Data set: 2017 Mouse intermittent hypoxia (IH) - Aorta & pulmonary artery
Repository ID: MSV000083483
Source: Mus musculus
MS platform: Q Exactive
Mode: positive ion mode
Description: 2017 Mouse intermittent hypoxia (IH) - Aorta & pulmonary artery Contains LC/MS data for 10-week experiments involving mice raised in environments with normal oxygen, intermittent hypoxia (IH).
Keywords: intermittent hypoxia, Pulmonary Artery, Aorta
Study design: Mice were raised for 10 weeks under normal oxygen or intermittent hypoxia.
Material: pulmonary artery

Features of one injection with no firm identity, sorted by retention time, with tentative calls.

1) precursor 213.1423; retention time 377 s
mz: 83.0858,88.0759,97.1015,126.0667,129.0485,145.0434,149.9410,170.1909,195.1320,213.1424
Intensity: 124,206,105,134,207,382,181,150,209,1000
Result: Losses from the precursor: H2O to 195.1320. Fragments with one fitting formula: 97.1015 C7H13+, 83.0858 C6H11+.

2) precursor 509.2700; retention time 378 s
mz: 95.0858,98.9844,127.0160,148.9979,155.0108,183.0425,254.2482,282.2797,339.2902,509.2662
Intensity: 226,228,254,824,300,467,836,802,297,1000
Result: Fragments with one fitting formula: 95.0858 C7H11+.

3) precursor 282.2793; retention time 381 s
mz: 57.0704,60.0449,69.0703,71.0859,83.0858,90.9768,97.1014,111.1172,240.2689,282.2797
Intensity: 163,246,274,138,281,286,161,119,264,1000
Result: Ion formula C18H36NO+; adduct and structure open. Possibly formed in the source. (p = 1.00).
Fragment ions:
  m/z 282.2797 C18H36NO+ (precursor)
  m/z 240.2689 C16H34N+
  m/z 111.1172 C8H15+
  m/z 97.1014 C7H13+
  m/z 83.0858 C6H11+
  m/z 71.0859 C5H11+
  m/z 69.0703 C5H9+
  m/z 60.0449 C2H6NO+
  m/z 57.0704 C4H9+

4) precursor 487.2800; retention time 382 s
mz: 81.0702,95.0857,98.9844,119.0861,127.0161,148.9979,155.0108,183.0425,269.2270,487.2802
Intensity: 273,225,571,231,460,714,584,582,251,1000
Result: C25H44O7P+; most likely C25H43O7P as [M+H]+. No structure assigned. Class: Glycerophospholipids. (p = 0.96).
Candidates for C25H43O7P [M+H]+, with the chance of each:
  17% CCCCCC=CCC=CCC=CCC=CCCCC(=O)OCC(O)COP(=O)(O)OCC (in silico)
  4% CCCCCC=CCC=CCC=CCC=CCCCC(=O)OC(CO)COP(=O)(O)OCC (in silico)
  79% something else
Fragment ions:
  m/z 487.2802 C25H44O7P+ (precursor)
  m/z 269.2270 C20H29+
  m/z 183.0425 C5H12O5P+
  m/z 155.0108 C3H8O5P+
  m/z 127.0161 C2H8O4P+
  m/z 119.0861 C9H11+
  m/z 98.9844 H4O4P+
  m/z 95.0857 C7H11+
  m/z 81.0702 C6H9+

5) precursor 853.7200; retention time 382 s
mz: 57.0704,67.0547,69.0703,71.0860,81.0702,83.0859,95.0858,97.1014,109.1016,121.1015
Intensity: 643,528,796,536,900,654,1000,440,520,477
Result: Tentative composition C53H96NaO6+. What was isolated is the M+2 isotope of that ion. (p = 0.50)

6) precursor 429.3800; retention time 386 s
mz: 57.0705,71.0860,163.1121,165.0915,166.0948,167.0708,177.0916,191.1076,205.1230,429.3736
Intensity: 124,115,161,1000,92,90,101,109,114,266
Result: Candidate ion formulas, none certain: C23H49N4O3+, score 0.19. Fragments with one fitting formula: 167.0708 C9H11O3+, 165.0915 C10H13O2+, 163.1121 C11H15O+, 71.0860 C5H11+, 57.0705 C4H9+.

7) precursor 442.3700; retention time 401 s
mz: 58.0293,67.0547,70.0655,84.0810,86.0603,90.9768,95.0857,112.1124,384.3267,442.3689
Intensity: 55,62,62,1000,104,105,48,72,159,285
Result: C29H48NO2+; most likely C29H47NO2 as [M+H]+. No structure assigned. (p = 0.81).
Candidates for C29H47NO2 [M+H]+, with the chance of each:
  15% COC1CCC2(C)C(CCC3C4CCC5(CC(C)=C4CC32)OC2CC(C)CNC2C5C)C1
  10% CC(CC1CCCCN(C)C1=O)C1CCC2C3CC=C4CC(O)CCC4(C)C3CCC12C
  6% CCN1CCCC(CC(C)C2CCC3C4CC=C5CC(O)CCC5(C)C4CCC23C)C1=O
  4% CC1=C2CC3C(CCC4CC(C)CCC43C)C2CCC2(C1)OC1CC(C)CN(O)C1C2C
  3% CC(=O)OC1CCC2(C)C(=CCC3C2CCC2(C)C(C(C)C4CCC(C)CN4)CCC32)C1 (in silico)
  62% something else
Fragment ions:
  m/z 442.3689 C29H48NO2+ (precursor)
  m/z 384.3267 C26H42NO+
  m/z 112.1124 C7H14N+
  m/z 95.0857 C7H11+
  m/z 86.0603 C4H8NO+
  m/z 84.0810 C5H10N+
  m/z 70.0655 C4H8N+
  m/z 67.0547 C5H7+
  m/z 58.0293 C2H4NO+

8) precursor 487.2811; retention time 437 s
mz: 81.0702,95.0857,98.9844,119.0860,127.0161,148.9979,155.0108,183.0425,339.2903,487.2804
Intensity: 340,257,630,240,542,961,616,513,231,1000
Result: C25H44O7P+; most likely C25H43O7P as [M+H]+. No structure assigned. Class: Glycerophospholipids. (p = 0.97).
Candidates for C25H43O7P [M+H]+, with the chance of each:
  17% CCCCCC=CCC=CCC=CCC=CCCCC(=O)OCC(O)COP(=O)(O)OCC (in silico)
  4% CCCCCC=CCC=CCC=CCC=CCCCC(=O)OC(CO)COP(=O)(O)OCC (in silico)
  79% something else
Fragment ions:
  m/z 487.2804 C25H44O7P+ (precursor)
  m/z 339.2903 C21H39O3+
  m/z 183.0425 C5H12O5P+
  m/z 155.0108 C3H8O5P+
  m/z 127.0161 C2H8O4P+
  m/z 119.0860 C9H11+
  m/z 98.9844 H4O4P+
  m/z 95.0857 C7H11+
  m/z 81.0702 C6H9+

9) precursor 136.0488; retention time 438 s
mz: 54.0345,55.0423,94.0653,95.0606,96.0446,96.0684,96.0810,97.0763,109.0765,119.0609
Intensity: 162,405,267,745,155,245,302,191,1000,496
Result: Fragments with one fitting formula: 54.0345 C3H4N+.

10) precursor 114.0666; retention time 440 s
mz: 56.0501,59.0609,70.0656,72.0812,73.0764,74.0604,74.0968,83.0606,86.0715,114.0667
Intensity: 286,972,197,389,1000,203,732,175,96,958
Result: Tentative composition C4H8N3O+.

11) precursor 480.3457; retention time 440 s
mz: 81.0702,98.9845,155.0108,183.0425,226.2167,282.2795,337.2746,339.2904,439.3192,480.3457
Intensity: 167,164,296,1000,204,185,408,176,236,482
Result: Tentative composition C29H47NNaO3+. Another ion of the same compound would help confirm this. (p = 0.89).
Fragment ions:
  m/z 480.3457 C29H47NNaO3+ (precursor)
  m/z 439.3192 C27H44NaO3+
  m/z 339.2904 C21H39O3+
  m/z 337.2746 C21H37O3+
  m/z 282.2795 C18H36NO+
  m/z 226.2167 C14H28NO+
  m/z 183.0425 C10H8NaO2+
  m/z 81.0702 C6H9+

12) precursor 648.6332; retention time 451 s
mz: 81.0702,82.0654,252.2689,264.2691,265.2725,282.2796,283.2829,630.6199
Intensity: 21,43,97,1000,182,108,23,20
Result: Tentatively the lipid Cer 42:2;O2 (C42H81NO3, [M+H]+). (p = 0.61).
Fragment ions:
  m/z 282.2796 C18H36NO+
  m/z 264.2691 C18H34N+
  m/z 252.2689 C17H34N+
  m/z 82.0654 C5H8N+

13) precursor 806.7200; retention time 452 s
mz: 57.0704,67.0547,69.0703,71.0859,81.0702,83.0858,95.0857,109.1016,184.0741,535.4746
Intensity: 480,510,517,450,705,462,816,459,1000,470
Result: Fragments with one fitting formula: 109.1016 C8H13+, 95.0857 C7H11+, 83.0858 C6H11+, 81.0702 C6H9+, 71.0859 C5H11+, 69.0703 C5H9+, 67.0547 C5H7+, 57.0704 C4H9+.

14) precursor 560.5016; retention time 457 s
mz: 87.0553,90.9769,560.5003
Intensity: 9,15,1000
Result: Ion formula C34H67NNaO3+; adduct and structure open. Another ion of the same compound would help confirm this.
